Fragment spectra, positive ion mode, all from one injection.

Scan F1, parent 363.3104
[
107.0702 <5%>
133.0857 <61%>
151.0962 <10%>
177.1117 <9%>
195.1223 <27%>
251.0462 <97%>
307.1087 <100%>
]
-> Best ion formula, uncertain: C20H43O5+. Some main peaks are unassigned, so the spectrum may be mixed. RT = 20.9 min

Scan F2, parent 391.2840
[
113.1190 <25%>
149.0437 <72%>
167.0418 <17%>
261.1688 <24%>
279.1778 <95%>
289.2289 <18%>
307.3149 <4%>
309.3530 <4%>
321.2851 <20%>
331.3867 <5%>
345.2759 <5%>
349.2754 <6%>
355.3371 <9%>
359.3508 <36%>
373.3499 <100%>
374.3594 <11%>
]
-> Best ion formula, uncertain: C24H39O4+. A better scan would help confirm this. Some main peaks are unassigned, so the spectrum may be mixed. RT = 21.1 min

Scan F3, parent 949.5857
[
251.0458 <17%> C12H12O4P+
307.1083 <56%>
363.1706 <100%>
419.2332 <7%>
]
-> Best ion formula, uncertain: C56H87O8P2+. Confidence 0.68. RT = 21.1 min.
Candidates for C28H43O4P [2M+H]+, with the chance of each: bis(2,4-ditert-butylphenyl) hydrogen phosphate, CC(C)(C)c1ccc(OP(=O)(O)Oc2ccc(C(C)(C)C)cc2C(C)(C)C)c(C(C)(C)C)c1 30% | not listed 70%

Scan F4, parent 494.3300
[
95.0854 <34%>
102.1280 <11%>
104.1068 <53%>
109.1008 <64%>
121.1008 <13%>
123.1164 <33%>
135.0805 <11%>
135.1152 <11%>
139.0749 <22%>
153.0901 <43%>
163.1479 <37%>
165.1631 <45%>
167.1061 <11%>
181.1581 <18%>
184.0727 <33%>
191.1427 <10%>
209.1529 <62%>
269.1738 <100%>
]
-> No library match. Formula candidates: C28H48NO4S+ (score 0.43, explains 97%). Fragments with one fitting formula: 165.1631 C12H21+, 163.1479 C12H19+, 123.1164 C9H15+, 121.1008 C9H13+, 109.1008 C8H13+, 104.1068 C5H14NO+, 102.1280 C6H16N+, 95.0854 C7H11+. RT = 21.3 min

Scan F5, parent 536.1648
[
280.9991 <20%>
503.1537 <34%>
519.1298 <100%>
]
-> Likely siloxane background ion. A better scan would help confirm this. Confidence 0.93. RT = 21.5 min

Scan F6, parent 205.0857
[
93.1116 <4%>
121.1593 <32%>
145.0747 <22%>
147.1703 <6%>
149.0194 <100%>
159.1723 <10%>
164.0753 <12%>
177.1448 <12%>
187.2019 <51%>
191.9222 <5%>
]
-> Composition C12H13O3+; not identified further. A better scan would help confirm this. Some main peaks are unassigned, so the spectrum may be mixed. RT = 21.7 min

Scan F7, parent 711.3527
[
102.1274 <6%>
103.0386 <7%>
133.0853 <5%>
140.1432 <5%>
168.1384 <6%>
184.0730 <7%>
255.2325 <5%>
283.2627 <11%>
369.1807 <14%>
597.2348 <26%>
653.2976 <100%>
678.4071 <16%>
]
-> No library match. No confident formula. Fragments with one fitting formula: 140.1432 C9H18N+, 103.0386 C4H7O3+, 102.1274 C6H16N+. RT = 21.8 min

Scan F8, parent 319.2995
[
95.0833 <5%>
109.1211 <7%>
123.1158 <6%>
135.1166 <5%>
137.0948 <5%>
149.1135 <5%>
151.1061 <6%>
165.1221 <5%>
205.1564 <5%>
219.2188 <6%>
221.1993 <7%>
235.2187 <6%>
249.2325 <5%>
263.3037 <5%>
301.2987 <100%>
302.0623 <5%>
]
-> Composition C22H39O+; not identified further. A better scan would help confirm this. Some main peaks are unassigned, so the spectrum may be mixed. RT = 22.0 min

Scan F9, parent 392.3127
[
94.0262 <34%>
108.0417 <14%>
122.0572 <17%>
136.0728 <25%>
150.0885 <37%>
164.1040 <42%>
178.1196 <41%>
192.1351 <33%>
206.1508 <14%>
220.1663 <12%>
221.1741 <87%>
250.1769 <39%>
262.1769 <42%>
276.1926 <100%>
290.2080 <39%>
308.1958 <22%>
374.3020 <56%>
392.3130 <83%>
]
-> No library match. Formula candidates: C22H43NNaO3+ (score 0.12, explains 96%). Neutral losses: H2O to 374.3020. RT = 22.1 min

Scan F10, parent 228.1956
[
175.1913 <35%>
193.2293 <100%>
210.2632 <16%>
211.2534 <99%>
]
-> Best ion formula, uncertain: C13H26NO2+. Some main peaks are unassigned, so the spectrum may be mixed. RT = 22.1 min

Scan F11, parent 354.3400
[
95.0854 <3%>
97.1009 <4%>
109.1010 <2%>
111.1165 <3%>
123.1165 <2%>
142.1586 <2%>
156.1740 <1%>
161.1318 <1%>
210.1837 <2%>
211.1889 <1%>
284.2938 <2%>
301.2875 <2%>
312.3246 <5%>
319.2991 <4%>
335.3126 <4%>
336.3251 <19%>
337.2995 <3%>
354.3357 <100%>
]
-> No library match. No confident formula. Fragments with one fitting formula: 142.1586 C9H20N+, 123.1165 C9H15+, 111.1165 C8H15+, 109.1010 C8H13+, 97.1009 C7H13+, 95.0854 C7H11+. RT = 22.4 min

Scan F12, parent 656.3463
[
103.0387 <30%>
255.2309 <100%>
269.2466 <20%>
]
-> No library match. Formula candidates: C29H54NO15+ (score 0.16, explains 100%). Fragments with one fitting formula: 103.0387 C4H7O3+. RT = 22.4 min

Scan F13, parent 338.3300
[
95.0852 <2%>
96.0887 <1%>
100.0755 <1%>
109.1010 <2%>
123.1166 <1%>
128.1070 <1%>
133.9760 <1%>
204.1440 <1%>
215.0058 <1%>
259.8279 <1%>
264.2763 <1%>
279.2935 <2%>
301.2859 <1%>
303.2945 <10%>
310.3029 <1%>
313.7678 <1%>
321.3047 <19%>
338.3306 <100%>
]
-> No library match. No confident formula. Neutral losses: NH3 to 321.3047, H2O + NH3 to 303.2945. Fragments with one fitting formula: 123.1166 C9H15+, 109.1010 C8H13+, 95.0852 C7H11+. RT = 22.4 min

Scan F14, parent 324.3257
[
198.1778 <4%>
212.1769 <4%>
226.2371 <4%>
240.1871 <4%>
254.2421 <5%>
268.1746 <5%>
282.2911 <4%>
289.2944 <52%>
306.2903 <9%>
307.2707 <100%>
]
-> Composition C21H42NO+; not identified further. A better scan would help confirm this. Some main peaks are unassigned, so the spectrum may be mixed. RT = 22.5 min

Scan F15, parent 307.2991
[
95.0854 <28%> C7H11+
97.1010 <14%> C7H13+
107.0854 <9%> C8H11+
109.1010 <24%> C8H13+
111.1167 <7%> C8H15+
121.1008 <13%> C9H13+
123.1166 <20%> C9H15+
127.1114 <12%> C8H15O+
135.1164 <13%> C10H15+
141.1268 <16%> C9H17O+
142.1303 <9%>
149.1319 <7%> C11H17+
153.1269 <40%> C10H17O+
181.1583 <8%> C12H21O+
195.1738 <6%> C13H23O+
209.1892 <7%> C14H25O+ (loss of C7H14)
289.2892 <13%> C21H37+ (loss of H2O)
307.3008 <100%> precursor
]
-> Composition C21H39O+; not identified further. Confidence 1.00. RT = 22.8 min

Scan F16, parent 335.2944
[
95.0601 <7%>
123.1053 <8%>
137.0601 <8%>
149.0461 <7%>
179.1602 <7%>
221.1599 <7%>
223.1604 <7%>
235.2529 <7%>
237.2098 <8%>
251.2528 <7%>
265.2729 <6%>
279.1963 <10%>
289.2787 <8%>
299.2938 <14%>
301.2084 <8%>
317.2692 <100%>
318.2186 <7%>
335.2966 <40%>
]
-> Composition C22H39O2+; not identified further. A better scan would help confirm this. Some main peaks are unassigned, so the spectrum may be mixed. RT = 23.5 min

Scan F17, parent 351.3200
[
127.0612 <11%>
239.2224 <100%> C13H27N4+
333.3250 <61%>
334.3976 <12%>
]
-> Ion C19H39N6+, likely [M+H]+ of C19H38N6; structure open. A better scan would help confirm this. Confidence 0.74. RT = 23.9 min.
Candidates for C19H38N6 [M+H]+, with the chance of each: CC(C)(C)CC(C)(C)Nc1nc(N)nc(NC(C)(C)CC(C)(C)C)n1 (in silico) 13% | not listed 87%

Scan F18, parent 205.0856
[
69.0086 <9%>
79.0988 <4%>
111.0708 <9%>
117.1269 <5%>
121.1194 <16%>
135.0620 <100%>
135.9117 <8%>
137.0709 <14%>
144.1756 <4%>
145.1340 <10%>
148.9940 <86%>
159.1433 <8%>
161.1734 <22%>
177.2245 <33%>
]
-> Composition C12H13O3+; not identified further. A better scan would help confirm this. Some main peaks are unassigned, so the spectrum may be mixed. RT = 24.1 min

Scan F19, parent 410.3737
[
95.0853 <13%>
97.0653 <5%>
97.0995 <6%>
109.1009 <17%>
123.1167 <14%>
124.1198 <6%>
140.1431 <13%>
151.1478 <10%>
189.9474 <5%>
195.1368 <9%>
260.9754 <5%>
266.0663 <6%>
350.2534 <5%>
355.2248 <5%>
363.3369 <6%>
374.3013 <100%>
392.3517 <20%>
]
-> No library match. No confident formula. Fragments with one fitting formula: 151.1478 C11H19+, 140.1431 C9H18N+, 123.1167 C9H15+, 109.1009 C8H13+, 97.0653 C6H9O+, 95.0853 C7H11+. RT = 24.5 min

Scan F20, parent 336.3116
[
112.0456 <14%>
224.1872 <100%> C11H22N5+
318.3123 <5%>
319.3303 <15%>
]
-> Ion C19H38N5+, likely [M+H]+ of C19H37N5; structure open. Class: Triazines. A better scan would help confirm this. Confidence 0.91. RT = 24.6 min.
Candidates for C19H37N5 [M+H]+, with the chance of each: CC(C)(C)CC(C)(C)Nc1ncnc(NC(C)(C)CC(C)(C)C)n1 46% | 2-N,4-N-bis(2-ethylhexyl)-1,3,5-triazine-2,4-diamine, CCCCC(CC)CNc1ncnc(NCC(CC)CCCC)n1 5% | CCC(C)(C)C(C)(C)Nc1ncnc(NC(C)(C)C(C)(C)CC)n1 3% | not listed 46%

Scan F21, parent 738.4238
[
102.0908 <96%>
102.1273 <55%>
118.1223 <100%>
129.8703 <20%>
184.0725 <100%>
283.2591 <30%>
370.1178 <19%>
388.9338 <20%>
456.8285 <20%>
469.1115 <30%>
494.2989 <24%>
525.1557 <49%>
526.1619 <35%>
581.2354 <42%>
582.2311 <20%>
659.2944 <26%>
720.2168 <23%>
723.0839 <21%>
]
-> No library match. No confident formula. Fragments with one fitting formula: 118.1223 C6H16NO+, 102.1273 C6H16N+. RT = 24.9 min

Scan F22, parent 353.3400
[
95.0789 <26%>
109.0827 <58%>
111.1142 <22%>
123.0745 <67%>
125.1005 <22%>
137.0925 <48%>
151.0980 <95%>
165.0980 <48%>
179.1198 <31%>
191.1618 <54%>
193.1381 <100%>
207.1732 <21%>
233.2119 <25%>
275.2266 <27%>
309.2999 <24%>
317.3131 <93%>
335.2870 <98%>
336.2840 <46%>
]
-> Composition C23H45O2+; not identified further. A better scan would help confirm this. Some main peaks are unassigned, so the spectrum may be mixed. RT = 25.1 min

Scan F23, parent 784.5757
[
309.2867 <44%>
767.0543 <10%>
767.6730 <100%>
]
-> Best ion formula, uncertain: C40H82NO13+. A better scan would help confirm this. Some main peaks are unassigned, so the spectrum may be mixed. RT = 25.1 min

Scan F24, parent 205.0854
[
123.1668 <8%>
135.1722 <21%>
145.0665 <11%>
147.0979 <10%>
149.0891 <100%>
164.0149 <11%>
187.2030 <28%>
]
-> Composition C12H13O3+; not identified further. A better scan would help confirm this. Some main peaks are unassigned, so the spectrum may be mixed. RT = 25.2 min

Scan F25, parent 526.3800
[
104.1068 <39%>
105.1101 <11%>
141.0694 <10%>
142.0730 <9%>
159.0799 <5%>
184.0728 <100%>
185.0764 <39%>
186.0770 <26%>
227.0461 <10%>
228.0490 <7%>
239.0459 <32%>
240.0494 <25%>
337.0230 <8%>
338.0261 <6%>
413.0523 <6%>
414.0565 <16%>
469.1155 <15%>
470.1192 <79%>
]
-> Best ion formula, uncertain: C26H55NO7P+. The selected precursor is its M+2 isotope peak. RT = 25.4 min

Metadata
Organism or sample type: Homo sapiens
MS platform: LTQ Orbitrap Velos
Study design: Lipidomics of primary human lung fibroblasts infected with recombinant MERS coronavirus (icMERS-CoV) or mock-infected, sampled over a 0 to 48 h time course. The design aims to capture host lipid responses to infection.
Material: primary lung fibroblasts
Method: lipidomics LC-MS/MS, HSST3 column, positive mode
Treatment: icMERS-CoV infection
Time: 12 h
Title: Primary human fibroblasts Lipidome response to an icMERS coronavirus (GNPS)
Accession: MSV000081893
